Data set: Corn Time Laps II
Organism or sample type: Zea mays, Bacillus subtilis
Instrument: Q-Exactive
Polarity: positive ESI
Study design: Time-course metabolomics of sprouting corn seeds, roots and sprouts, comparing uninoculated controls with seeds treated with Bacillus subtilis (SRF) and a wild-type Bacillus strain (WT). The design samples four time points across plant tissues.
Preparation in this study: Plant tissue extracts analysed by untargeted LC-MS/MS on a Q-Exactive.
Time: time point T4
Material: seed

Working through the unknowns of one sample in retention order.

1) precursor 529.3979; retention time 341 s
86.0964 1 C5H12N+
154.0840 6 C6H13NNaO2+
193.1197 2 C10H18NaO2+
416.3135 26
416.3659 1
529.3986 100 precursor
What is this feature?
Ion formula probably C30H54N2NaO4+. Likely class: Carboxylic acids and derivatives. Another ion of the same compound would help confirm this. (p = 0.72)

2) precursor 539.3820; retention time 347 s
125.0229 7 C6H5O3+
139.1258 6
139.9635 6
158.8552 6
220.0966 13 C12H14NO3+
236.1284 37 C13H18NO3+
237.1314 33
254.1382 13 C13H20NO4+
255.1426 14
262.1079 49 C14H16NO4+
296.0190 6
296.1488 24 C16H21N2NaO2+•
297.1523 22
336.1791 7
426.2956 8 C25H41NNaO3+
477.4185 6
539.3838 100 precursor
Which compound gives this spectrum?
C31H52N2NaO4+; most likely C31H52N2O4 as [M+Na]+. No structure assigned. Likely class: Carboxylic acids and derivatives. This scan alone may not settle the call. (p = 0.89)

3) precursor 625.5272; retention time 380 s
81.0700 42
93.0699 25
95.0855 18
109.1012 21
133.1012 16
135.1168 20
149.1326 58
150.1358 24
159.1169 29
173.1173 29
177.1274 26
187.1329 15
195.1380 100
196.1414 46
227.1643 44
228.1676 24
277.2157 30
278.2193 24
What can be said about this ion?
Ion formula probably C37H70NO6+. The selected precursor is its M+1 isotope peak. (p = 0.61)

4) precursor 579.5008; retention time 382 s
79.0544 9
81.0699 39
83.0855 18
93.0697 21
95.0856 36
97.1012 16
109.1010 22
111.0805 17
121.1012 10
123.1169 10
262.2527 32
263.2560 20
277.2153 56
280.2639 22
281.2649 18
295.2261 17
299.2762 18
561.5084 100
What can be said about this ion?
Small ions: 123.1169 C9H15+, 121.1012 C9H13+, 109.1010 C8H13+, 97.1012 C7H13+, 95.0856 C7H11+, 93.0697 C7H9+, 83.0855 C6H11+, 81.0699 C6H9+, 79.0544 C6H7+.

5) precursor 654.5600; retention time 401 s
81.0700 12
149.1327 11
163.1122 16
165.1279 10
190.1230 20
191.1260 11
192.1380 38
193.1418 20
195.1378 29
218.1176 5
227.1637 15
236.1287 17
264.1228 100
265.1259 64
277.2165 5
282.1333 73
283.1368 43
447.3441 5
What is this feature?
Small ions: 165.1279 C11H17O+, 163.1122 C11H15O+, 149.1327 C11H17+, 81.0700 C6H9+.

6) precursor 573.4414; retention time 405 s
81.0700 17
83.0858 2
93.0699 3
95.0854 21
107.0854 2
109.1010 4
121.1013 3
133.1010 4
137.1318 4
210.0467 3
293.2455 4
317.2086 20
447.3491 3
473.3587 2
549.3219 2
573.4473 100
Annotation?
Small ions: 137.1318 C10H17+, 133.1010 C10H13+, 121.1013 C9H13+, 109.1010 C8H13+, 107.0854 C8H11+, 95.0854 C7H11+, 93.0699 C7H9+, 83.0858 C6H11+, 81.0700 C6H9+.

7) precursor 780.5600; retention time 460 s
81.0700 10 C6H9+
83.0858 5 C6H11+
85.1014 4 C6H13+
86.0965 55 C5H12N+
95.0856 12 C7H11+
109.1012 4 C8H13+
124.9998 6 C2H6O4P+
146.9818 100
184.0734 98 C5H15NO4P+
465.2385 5 C25H38O6P+
575.5044 15 C37H67O4+
597.4857 57
721.4784 34 C41H70O8P+ (C3H9N lost)
780.5527 38 precursor
Best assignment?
Ion formula probably C44H79NO8P+. Likely class: Glycerophospholipids. (p = 0.82)
